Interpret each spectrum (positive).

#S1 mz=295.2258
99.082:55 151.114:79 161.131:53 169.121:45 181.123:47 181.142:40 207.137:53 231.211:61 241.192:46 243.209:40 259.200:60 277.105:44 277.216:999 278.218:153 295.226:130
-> Neutral losses: H2O to 277.216. Peaks explained: 277.216 C18H29O2+, 231.211 C17H27+, 207.137 C13H19O2+, 161.131 C12H17+. Likely formula C18H30O3 ([M+H]+, ion C18H31O3+). It comes off at 6.1 min.

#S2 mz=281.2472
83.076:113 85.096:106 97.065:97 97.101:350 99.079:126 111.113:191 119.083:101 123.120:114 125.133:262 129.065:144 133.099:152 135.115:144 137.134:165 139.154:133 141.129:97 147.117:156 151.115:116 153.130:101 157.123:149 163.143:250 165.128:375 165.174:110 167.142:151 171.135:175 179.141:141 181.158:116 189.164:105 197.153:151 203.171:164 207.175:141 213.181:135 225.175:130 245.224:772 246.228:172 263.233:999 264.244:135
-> Assigned ions: 245.224 C18H29+, 165.128 C11H17O+, 97.101 C7H13+. Composition C18H33O2+; not identified further. It comes off at 6.1 min.

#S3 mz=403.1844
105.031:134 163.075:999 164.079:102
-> Best ion formula, uncertain: C21H27N2O6+. It comes off at 6.2 min.

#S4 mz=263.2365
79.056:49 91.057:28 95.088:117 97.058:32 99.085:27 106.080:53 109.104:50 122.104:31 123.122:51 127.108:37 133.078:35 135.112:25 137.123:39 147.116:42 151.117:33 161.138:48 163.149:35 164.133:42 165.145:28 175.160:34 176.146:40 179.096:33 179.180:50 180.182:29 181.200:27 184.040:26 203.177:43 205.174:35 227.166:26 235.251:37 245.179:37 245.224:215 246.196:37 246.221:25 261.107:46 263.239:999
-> Fragments: 179.180 C13H23+, 147.116 C11H15+. Best ion formula, uncertain: C18H31O+. It comes off at 6.2 min.

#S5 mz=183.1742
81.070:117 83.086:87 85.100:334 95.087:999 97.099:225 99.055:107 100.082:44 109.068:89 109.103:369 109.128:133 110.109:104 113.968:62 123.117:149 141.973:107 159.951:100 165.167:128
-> Fragments with one fitting formula: 109.103 C8H13+, 95.087 C7H11+, 85.100 C6H13+, 83.086 C6H11+, 81.070 C6H9+. Candidate ion formulas, none certain: C12H23O+, score 0.93. The first would be C12H22O as [M+H]+. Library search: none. It comes off at 6.3 min.

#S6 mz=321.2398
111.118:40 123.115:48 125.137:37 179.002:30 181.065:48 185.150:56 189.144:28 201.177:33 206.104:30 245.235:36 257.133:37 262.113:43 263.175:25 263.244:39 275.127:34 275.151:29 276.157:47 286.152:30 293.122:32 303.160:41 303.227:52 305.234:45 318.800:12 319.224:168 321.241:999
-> Best ion formula, uncertain: C20H33O3+. This scan alone may not settle the call. It comes off at 6.3 min.

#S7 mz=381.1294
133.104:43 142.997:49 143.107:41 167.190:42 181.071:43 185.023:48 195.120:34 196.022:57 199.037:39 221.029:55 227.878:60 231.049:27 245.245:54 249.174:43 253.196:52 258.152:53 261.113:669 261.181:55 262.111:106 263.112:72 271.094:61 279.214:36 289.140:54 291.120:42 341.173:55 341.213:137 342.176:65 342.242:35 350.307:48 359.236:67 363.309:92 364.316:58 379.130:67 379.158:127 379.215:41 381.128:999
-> Fragments: 181.071 C6H13O6+, 143.107 C8H15O2+, 142.997 C5H3O5+. Best ion formula, uncertain: C20H22NaO6+. It comes off at 6.3 min.

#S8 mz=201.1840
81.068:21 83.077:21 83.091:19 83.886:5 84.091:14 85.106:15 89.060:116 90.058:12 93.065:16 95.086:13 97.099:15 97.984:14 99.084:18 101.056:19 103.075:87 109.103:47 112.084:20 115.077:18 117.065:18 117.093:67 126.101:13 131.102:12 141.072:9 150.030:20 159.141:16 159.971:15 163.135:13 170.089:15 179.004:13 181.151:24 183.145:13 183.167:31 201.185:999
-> Peaks explained: 117.093 C6H13O2+, 103.075 C5H11O2+. Likely formula C12H24O2 ([M+H]+, ion C12H25O2+). It comes off at 6.3 min.

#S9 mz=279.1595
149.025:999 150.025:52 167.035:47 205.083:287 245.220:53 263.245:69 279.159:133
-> Assigned ions: 167.035 C8H7O4+, 149.025 C8H5O3+. Tentatively Dibutyl phthalate, CCCCOC(=O)c1ccccc1C(=O)OCCCC or a related isomer (C16H22O4, [M+H]+). It comes off at 6.3 min.
Chance of each structure for C16H22O4 [M+H]+: Dibutyl phthalate, CCCCOC(=O)c1ccccc1C(=O)OCCCC (0.32); Diisobutyl phthalate, CC(C)COC(=O)c1ccccc1C(=O)OCC(C)C (0.06); Butyl isobutyl phthalate, CCCCOC(=O)c1ccccc1C(=O)OCC(C)C (0.03); Octyl hydrogen phthalate, CCCCCCCCOC(=O)c1ccccc1C(=O)O (0.03); none of these (0.56)

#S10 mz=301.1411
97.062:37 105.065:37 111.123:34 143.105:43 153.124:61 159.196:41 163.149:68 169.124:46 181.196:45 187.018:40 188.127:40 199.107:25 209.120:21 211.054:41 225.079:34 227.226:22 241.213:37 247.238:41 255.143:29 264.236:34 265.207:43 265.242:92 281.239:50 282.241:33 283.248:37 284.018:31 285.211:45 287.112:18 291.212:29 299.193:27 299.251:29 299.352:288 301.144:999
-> Composition C16H22NaO4+; not identified further. Another ion of the same compound would help confirm this. It comes off at 6.3 min.

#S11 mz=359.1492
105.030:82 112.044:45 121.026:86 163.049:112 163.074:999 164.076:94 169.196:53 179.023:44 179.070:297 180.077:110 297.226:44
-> Likely formula C20H22O6 ([M+H]+, ion C20H23O6+). This scan alone may not settle the call. It comes off at 6.3 min.

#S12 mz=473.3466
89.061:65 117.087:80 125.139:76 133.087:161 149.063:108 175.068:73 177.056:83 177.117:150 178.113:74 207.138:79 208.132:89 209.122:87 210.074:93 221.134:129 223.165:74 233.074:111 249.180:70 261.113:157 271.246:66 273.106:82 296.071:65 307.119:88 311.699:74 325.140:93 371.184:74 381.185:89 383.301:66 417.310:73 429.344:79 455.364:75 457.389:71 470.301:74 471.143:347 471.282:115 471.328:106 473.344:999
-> Best ion formula, uncertain: C26H49O7+. This scan alone may not settle the call. It comes off at 6.4 min.

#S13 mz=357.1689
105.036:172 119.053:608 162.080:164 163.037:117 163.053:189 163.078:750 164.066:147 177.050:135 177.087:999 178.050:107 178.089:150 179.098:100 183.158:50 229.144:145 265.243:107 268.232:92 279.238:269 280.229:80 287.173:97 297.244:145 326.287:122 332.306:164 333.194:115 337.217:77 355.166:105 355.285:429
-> Best ion formula, uncertain: C21H25O5+. Some main peaks are unassigned, so the spectrum may be mixed. It comes off at 6.4 min.

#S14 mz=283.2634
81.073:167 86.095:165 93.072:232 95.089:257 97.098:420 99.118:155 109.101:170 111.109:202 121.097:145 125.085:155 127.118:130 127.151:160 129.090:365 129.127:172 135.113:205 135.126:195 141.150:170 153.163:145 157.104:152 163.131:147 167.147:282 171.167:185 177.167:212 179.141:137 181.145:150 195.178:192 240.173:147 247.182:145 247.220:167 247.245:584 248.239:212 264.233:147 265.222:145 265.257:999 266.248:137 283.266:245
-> Neutral losses: 2 H2O to 247.245. Fragments with one fitting formula: 153.163 C11H21+, 99.118 C7H15+. No formula scored well. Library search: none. It comes off at 6.5 min.

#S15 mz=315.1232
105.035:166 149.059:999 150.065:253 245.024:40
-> Assigned ions: 149.059 C9H9O2+, 105.035 C7H5O+. [M+H]+ of C18H18O5, probably Diethylene glycol dibenzoate, O=C(OCCOCCOC(=O)c1ccccc1)c1ccccc1. It comes off at 6.6 min.
Chance of each structure for C18H18O5 [M+H]+: Diethylene glycol dibenzoate, O=C(OCCOCCOC(=O)c1ccccc1)c1ccccc1 (0.88); none of these (0.12)

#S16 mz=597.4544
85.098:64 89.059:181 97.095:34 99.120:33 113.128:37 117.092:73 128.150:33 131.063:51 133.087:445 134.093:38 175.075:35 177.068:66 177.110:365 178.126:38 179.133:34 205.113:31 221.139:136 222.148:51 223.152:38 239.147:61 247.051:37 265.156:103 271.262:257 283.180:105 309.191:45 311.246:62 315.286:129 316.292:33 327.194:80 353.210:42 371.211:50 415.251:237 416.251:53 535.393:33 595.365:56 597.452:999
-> Fragments: 415.251 C18H39O10+, 271.262 C17H35O2+, 221.139 C10H21O5+, 177.110 C8H17O4+, 133.087 C6H13O3+, 89.059 C4H9O2+. Best ion formula, uncertain: C31H65O10+. It comes off at 6.6 min.
Chance of each structure for C31H64O10 [M+H]+: CCCCCCCCCCCCCOCCOCCOCCOCCOCCOCCOCCOCCOCCO (0.29); CCCCCCCOCCOCCOCCOCCOCCOCCOCCOCCOCCOCCCCCC (0.03); none of these (0.68)

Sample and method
Species: Homo sapiens
Instrument: maXis
Sample metadata: extract: 80% methanol; method: reverse phase C18, positive ESI, maXis II; clinical group: deceased; material: skin swab; treatment: decomposition of donor body outdoors
Project: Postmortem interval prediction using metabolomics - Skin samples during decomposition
